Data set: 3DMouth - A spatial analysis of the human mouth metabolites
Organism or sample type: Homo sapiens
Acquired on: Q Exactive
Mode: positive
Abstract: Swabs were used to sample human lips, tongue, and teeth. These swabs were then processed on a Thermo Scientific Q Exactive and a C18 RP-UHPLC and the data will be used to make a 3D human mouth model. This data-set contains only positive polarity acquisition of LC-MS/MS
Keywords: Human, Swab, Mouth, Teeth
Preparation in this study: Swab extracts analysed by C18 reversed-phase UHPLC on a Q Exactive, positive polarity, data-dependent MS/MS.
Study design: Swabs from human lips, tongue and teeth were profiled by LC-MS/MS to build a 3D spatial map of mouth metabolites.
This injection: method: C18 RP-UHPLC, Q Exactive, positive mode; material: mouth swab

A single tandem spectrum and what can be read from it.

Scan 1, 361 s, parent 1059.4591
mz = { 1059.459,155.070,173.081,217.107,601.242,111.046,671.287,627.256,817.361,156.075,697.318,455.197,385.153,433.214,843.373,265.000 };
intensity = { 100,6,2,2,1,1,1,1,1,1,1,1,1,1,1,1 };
ann = ["C48H76NaO24+ (precursor)","","","","","C6H7O2+","","","","","","","","","",""]
Best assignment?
Likely formula C48H76O24 ([M+Na]+, ion C48H76NaO24+). Another ion of the same compound would help confirm this.
